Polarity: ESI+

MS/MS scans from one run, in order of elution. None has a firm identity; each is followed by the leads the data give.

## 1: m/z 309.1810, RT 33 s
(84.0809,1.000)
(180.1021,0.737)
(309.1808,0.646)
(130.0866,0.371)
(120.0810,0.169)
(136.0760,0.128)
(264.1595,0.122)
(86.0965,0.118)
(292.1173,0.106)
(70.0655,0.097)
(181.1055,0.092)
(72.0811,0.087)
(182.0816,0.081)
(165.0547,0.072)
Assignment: Ion formula probably C16H25N2O4+.
Peak assignments: 70.0655: C4H8N+; 72.0811: C4H10N+; 84.0809: C5H10N+; 86.0965: C5H12N+; 120.0810: C8H10N+; 130.0866: C6H12NO2+; 136.0760: C8H10NO+; 165.0547: C9H9O3+; 180.1021: C10H14NO2+; 182.0816: C9H12NO3+; 264.1595: C15H22NO3+ (loss of CH3NO); 309.1808: C16H25N2O4+ precursor

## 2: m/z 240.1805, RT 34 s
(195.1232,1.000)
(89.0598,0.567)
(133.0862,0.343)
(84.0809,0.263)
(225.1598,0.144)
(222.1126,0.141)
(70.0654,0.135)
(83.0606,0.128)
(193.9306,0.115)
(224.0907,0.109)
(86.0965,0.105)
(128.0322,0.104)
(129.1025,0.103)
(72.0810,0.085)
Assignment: Ion formula C10H26NO5+; adduct and structure open. Class: Organooxygen compounds. This scan alone may not settle the call.
Peak assignments: 89.0598: C4H9O2+; 195.1232: C8H19O5+ (loss of C2H7N)

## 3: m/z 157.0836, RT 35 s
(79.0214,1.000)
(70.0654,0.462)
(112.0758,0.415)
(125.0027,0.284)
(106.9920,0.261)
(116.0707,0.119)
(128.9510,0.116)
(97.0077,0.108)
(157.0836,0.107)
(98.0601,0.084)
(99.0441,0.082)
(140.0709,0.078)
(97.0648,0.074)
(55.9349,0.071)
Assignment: By mass alone: 116.0707 C5H10NO2+, 112.0758 C6H10NO+, 99.0441 C5H7O2+, 98.0601 C5H8NO+.

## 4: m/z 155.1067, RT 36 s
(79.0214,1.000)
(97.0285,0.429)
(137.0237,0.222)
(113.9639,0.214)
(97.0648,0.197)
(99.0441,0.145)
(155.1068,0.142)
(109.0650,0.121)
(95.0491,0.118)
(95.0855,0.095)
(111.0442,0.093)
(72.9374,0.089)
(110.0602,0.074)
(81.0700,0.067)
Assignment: Ion formula C9H15O2+; adduct and structure open. This scan alone may not settle the call.

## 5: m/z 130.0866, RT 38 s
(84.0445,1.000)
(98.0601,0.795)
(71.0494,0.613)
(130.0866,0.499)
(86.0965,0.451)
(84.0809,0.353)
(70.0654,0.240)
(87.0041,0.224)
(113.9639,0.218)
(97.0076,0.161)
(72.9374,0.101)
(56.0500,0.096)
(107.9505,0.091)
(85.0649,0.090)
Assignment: Likely formula C6H11NO2 ([M+H]+, ion C6H12NO2+).
Peak assignments: 56.0500: C3H6N+ (loss of C3H6O2); 70.0654: C4H8N+ (loss of C2H4O2); 71.0494: C4H7O+ (loss of C2H5NO); 84.0445: C4H6NO+ (loss of C2H6O); 84.0809: C5H10N+ (loss of CH2O2); 85.0649: C5H9O+ (loss of CH3NO); 86.0965: C5H12N+ (loss of CO2); 98.0601: C5H8NO+ (loss of CH4O); 130.0866: C6H12NO2+ precursor

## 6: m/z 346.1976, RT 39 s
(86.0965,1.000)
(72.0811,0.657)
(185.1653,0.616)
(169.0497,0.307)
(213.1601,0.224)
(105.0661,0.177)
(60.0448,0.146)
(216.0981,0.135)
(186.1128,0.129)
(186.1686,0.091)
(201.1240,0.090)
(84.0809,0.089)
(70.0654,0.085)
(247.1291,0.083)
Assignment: Likely formula C15H27N3O6 ([M+H]+, ion C15H28N3O6+). Class: Polypeptides.
Peak assignments: 60.0448: C2H6NO+; 70.0654: C4H8N+; 72.0811: C4H10N+; 84.0809: C5H10N+; 86.0965: C5H12N+; 105.0661: C3H9N2O2+; 169.0497: C8H9O4+; 185.1653: C10H21N2O+; 186.1128: C9H16NO3+; 201.1240: C9H17N2O3+; 213.1601: C11H21N2O2+; 216.0981: C8H14N3O4+; 247.1291: C10H19N2O5+ (loss of C5H9NO)
Structure candidates for C15H27N3O6 [M+H]+, most likely first: Val-Leu-Asp, CC(C)CC(NC(=O)C(N)C(C)C)C(=O)NC(CC(=O)O)C(=O)O, p=11%; Val-Ile-Asp, CCC(C)C(NC(=O)C(N)C(C)C)C(=O)NC(CC(=O)O)C(=O)O, p=5%; Leu-Val-Asp, CC(C)CC(N)C(=O)NC(C(=O)NC(CC(=O)O)C(=O)O)C(C)C, p=3%; not listed, p=81%

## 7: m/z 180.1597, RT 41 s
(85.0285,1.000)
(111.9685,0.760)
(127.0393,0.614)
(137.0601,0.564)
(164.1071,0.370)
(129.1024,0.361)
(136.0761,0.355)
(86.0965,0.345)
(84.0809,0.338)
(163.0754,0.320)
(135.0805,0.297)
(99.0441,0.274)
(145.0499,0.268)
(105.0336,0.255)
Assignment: Unknown.

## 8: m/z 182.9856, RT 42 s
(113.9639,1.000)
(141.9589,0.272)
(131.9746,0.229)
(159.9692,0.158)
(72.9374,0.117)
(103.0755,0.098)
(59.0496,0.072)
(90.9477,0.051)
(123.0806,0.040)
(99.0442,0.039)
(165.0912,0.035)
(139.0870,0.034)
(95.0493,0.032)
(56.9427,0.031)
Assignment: Likely inorganic or metal-containing ion.

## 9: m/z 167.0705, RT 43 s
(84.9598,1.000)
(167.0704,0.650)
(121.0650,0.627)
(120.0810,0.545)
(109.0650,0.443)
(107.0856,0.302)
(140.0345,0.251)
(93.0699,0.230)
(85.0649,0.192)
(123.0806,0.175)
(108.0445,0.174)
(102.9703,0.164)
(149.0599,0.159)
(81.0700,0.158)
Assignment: Mass differences fit H2O to 149.0599, CO2 to 123.0806, CH2O2 to 121.0650, C2H2O3 to 93.0699. By mass alone: 123.0806 C8H11O+, 121.0650 C8H9O+, 109.0650 C7H9O+, 108.0445 C6H6NO+, 107.0856 C8H11+, 93.0699 C7H9+, 85.0649 C5H9O+, 81.0700 C6H9+.

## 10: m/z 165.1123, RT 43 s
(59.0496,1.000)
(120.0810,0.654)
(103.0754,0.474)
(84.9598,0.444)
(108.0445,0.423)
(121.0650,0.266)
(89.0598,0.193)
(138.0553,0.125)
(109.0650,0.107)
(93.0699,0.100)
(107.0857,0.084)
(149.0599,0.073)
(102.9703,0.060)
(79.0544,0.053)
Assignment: By mass alone: 120.0810 C8H10N+, 103.0754 C5H11O2+, 89.0598 C4H9O2+, 59.0496 C3H7O+. Possible markers: 120.0810 (phenylalanine immonium), 89.0598 (polyethylene glycol unit).

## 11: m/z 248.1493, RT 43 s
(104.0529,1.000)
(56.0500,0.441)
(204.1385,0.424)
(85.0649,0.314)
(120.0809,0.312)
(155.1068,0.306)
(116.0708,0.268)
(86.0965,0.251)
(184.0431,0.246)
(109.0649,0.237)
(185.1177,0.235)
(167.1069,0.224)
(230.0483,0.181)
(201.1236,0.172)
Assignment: Ion formula C11H22NO5+; adduct and structure open. This scan alone may not settle the call.
Peak assignments: 85.0649: C5H9O+; 109.0649: C7H9O+; 155.1068: C9H15O2+ (loss of C2H7NO3); 167.1069: C10H15O2+ (loss of CH7NO3); 185.1177: C10H17O3+ (loss of CH5NO2)

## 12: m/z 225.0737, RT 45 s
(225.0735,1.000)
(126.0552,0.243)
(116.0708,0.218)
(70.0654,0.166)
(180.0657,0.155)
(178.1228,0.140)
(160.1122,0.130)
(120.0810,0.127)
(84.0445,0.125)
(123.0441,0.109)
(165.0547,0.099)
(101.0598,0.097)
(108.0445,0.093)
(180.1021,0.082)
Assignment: By mass alone: 120.0810 C8H10N+, 116.0708 C5H10NO2+, 108.0445 C6H6NO+, 101.0598 C5H9O2+, 84.0445 C4H6NO+, 70.0654 C4H8N+. Possible markers: 120.0810 (phenylalanine immonium), 84.0445 (glutamate or glutamine fragment), 70.0654 (proline immonium).

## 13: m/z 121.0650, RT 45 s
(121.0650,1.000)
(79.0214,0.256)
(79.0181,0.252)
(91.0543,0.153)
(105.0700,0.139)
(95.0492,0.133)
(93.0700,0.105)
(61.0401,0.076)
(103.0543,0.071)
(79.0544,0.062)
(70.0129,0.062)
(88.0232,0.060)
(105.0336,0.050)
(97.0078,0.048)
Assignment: Ion formula C8H9O+; adduct and structure open.
Peak assignments: 79.0181: C5H3O+ (loss of C3H6); 79.0544: C6H7+ (loss of C2H2O); 91.0543: C7H7+ (loss of CH2O); 93.0700: C7H9+ (loss of CO); 95.0492: C6H7O+ (loss of C2H2); 103.0543: C8H7+ (loss of H2O); 105.0336: C7H5O+ (loss of CH4); 121.0650: C8H9O+ precursor

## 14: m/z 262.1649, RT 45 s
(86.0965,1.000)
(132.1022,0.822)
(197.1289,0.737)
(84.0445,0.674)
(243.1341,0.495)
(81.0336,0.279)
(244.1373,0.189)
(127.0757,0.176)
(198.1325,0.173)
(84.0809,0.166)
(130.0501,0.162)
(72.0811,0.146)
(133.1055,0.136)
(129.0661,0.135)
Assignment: Ion formula probably C12H24NO5+. This scan alone may not settle the call.
Peak assignments: 72.0811: C4H10N+; 81.0336: C5H5O+; 84.0445: C4H6NO+; 84.0809: C5H10N+; 86.0965: C5H12N+; 127.0757: C7H11O2+; 130.0501: C5H8NO3+; 132.1022: C6H14NO2+

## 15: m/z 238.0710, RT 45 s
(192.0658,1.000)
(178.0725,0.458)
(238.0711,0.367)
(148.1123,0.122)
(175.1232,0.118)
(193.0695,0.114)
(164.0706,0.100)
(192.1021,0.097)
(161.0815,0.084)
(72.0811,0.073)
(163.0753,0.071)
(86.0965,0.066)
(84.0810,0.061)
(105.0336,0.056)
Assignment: Likely formula C11H11NO5 ([M+H]+, ion C11H12NO5+).
Peak assignments: 105.0336: C7H5O+; 163.0753: C10H11O2+ (loss of CHNO3); 164.0706: C9H10NO2+ (loss of C2H2O3); 192.0658: C10H10NO3+ (loss of CH2O2); 238.0711: C11H12NO5+ precursor
